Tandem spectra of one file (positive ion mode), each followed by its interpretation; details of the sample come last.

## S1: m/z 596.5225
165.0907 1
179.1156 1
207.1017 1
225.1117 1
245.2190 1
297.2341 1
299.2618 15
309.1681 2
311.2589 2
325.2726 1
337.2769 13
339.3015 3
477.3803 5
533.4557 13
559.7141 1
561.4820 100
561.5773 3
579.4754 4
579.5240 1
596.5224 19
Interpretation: Composition C36H70NO5+; not identified further. This scan alone may not settle the call. RT 7.4 min.

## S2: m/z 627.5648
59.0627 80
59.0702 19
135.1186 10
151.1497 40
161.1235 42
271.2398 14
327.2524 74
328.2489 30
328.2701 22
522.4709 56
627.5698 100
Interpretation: Best ion formula, uncertain: C37H75N2O5+. This ion alone may not settle the call. RT 7.9 min.

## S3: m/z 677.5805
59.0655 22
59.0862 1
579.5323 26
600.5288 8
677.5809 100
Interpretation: Best ion formula, uncertain: C41H77N2O5+. This ion alone may not settle the call. RT 7.8 min.

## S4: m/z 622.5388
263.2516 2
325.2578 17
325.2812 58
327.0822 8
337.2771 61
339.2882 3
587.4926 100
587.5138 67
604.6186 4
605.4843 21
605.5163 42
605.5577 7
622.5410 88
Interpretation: Composition C38H72NO5+; not identified further. RT 7.4 min.

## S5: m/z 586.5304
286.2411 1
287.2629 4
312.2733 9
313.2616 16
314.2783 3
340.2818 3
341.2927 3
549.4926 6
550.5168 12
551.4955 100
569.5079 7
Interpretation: Best ion formula, uncertain: C35H70NO5+. The selected precursor is its M+2 isotope peak. RT 7.5 min.

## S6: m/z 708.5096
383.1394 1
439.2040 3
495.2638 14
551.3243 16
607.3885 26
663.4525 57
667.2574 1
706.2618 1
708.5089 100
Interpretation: Candidate ion formulas, none certain: C46H66N3O3+, score 0.15. Losses from the precursor: C2H7N to 663.4525. RT 7.6 min.

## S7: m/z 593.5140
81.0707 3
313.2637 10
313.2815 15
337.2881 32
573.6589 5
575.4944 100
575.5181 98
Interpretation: Best ion formula, uncertain: C37H69O5+. Some main peaks are unassigned, so the spectrum may be mixed. RT 7.6 min.

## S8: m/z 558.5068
211.2018 3
285.2408 10 <C17H33O3+>
313.2740 12 <C19H37O3+>
523.4692 100 <C33H63O4+ loss of H2O + NH3>
541.4271 2
541.4681 1
Interpretation: Best ion formula, uncertain: C33H68NO5+. RT 7.4 min.

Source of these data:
Sample: run type: pooled QC; method: positive mode QTOF
Dataset: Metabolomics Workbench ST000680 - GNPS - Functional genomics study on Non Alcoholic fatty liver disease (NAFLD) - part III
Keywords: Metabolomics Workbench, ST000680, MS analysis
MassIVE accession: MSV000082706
